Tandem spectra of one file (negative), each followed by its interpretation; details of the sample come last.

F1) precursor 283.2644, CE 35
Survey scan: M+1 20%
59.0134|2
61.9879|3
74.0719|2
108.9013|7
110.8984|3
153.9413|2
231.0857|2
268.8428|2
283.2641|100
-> Best ion formula, uncertain: C18H35O2-. RT = 21.5 min

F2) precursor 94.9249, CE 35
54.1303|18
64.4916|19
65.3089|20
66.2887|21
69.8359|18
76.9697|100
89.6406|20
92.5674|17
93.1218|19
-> Likely inorganic or metal-containing ion. A better scan would help confirm this. (p = 0.78). RT = 21.5 min

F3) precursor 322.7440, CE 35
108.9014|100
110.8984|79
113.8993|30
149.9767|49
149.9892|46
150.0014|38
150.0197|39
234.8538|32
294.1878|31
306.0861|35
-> Likely inorganic or metal-containing ion. A better scan would help confirm this. (p = 0.78). RT = 21.5 min

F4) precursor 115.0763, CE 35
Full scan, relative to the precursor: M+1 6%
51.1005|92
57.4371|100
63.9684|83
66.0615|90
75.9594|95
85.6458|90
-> Best ion formula, uncertain: C6H11O2-. A better scan would help confirm this. Some main peaks are unassigned, so the spectrum may be mixed. RT = 21.6 min

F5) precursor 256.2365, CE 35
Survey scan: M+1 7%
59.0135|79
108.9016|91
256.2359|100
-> Ion formula C16H31O2-; adduct and structure open. The selected precursor is its M+1 isotope peak. RT = 21.7 min

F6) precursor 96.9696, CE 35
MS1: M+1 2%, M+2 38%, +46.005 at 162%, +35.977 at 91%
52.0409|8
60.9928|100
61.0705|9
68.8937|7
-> Best ion formula, uncertain: CH2ClO3-. A better scan would help confirm this. (p = 0.88). RT = 21.5 min.
Peak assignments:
m/z 60.9928 CHO3-
Ranked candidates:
Carbonic acid, O=C(O)O as [M+Cl]- (20%)
chloromethanetriol, OC(O)(O)Cl as [M-H]- (5%)
something else (75%)

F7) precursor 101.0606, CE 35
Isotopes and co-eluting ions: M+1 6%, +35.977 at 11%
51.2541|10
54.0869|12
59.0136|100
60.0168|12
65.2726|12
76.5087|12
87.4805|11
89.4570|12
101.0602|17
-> C5H9O2-; most likely C5H10O2 as [M-H]-. No structure assigned. (p = 0.78). RT = 21.6 min.
Peak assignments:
m/z 59.0136 C2H3O2-
m/z 101.0602 C5H9O2- precursor
Ranked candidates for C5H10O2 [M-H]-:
Propyl acetate, CCCOC(C)=O (14%)
Isopropyl acetate, CC(=O)OC(C)C (11%)
something else (75%)

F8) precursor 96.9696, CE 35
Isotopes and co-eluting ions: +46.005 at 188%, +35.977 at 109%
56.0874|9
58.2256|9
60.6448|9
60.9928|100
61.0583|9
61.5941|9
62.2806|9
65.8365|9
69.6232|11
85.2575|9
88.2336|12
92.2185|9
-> Best ion formula, uncertain: CH2ClO3-. A better scan would help confirm this. (p = 0.88). RT = 21.6 min.
Peak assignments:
m/z 60.9928 CHO3-
Ranked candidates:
Carbonic acid, O=C(O)O as [M+Cl]- (20%)
chloromethanetriol, OC(O)(O)Cl as [M-H]- (6%)
something else (74%)

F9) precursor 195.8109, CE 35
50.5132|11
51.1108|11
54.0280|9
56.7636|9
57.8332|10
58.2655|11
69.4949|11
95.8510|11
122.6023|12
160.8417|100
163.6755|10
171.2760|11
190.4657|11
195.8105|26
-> Likely inorganic or metal-containing ion. A better scan would help confirm this. (p = 0.78). RT = 21.6 min

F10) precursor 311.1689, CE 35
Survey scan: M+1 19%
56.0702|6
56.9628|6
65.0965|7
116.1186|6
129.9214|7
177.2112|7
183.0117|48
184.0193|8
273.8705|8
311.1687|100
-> Best ion formula, uncertain: C17H27O3S-. (p = 0.52). RT = 21.5 min.
Peak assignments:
m/z 183.0117 C8H7O3S-
m/z 184.0193 C8H8O3S-•
m/z 311.1687 C17H27O3S- precursor
Ranked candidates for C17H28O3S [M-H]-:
4-undecan-3-ylbenzenesulfonic acid, CCCCCCCCC(CC)c1ccc(S(=O)(=O)O)cc1 (14%)
C11-LAS, CCCCCCC(CCCC)c1ccc(S(=O)(=O)O)cc1 (5%)
4-undecylbenzenesulfonic acid, CCCCCCCCCCCc1ccc(S(=O)(=O)O)cc1 (5%)
4-undecan-2-ylbenzenesulfonic acid, CCCCCCCCCC(C)c1ccc(S(=O)(=O)O)cc1 (3%)
something else (73%)

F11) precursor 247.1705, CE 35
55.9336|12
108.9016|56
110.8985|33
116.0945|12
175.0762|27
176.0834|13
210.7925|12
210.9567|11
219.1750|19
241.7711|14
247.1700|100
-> Ion formula C16H23O2-; adduct and structure open. The spectrum may be mixed. RT = 21.5 min

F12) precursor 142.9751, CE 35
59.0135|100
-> Best ion formula, uncertain: C2H4ClO5-. This ion alone may not settle the call. (p = 0.85) The spectrum may be mixed. RT = 21.5 min

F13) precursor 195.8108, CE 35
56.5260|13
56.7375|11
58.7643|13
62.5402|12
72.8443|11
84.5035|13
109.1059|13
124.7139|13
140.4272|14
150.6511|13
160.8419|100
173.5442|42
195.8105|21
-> Likely inorganic or metal-containing ion. A better scan would help confirm this. (p = 0.78). RT = 21.5 min

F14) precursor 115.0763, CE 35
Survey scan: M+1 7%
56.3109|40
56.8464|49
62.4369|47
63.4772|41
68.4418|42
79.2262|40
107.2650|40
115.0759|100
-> Best ion formula, uncertain: C6H11O2-. A better scan would help confirm this. Some main peaks are unassigned, so the spectrum may be mixed. RT = 21.5 min

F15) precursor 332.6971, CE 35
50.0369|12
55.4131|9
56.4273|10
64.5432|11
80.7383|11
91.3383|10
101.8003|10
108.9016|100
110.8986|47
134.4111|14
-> Likely inorganic or metal-containing ion. A better scan would help confirm this. (p = 0.78). RT = 21.6 min

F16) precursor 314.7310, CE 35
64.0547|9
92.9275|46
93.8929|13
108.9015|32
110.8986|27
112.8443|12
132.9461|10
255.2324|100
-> Likely inorganic or metal-containing ion. (p = 0.80). RT = 21.6 min

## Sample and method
Organism or sample type: Vibrio cholerae
Instrument: Thermo Fusion Orbitrap
Study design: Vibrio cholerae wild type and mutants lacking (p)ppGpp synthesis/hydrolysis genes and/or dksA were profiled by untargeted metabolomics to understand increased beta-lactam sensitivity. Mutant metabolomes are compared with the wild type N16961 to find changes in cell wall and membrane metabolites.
Sample: material: bacterial cells; method: hilic neg; strain: N16961 background; factor: mutanat; sample source: Bacterial origin
Title: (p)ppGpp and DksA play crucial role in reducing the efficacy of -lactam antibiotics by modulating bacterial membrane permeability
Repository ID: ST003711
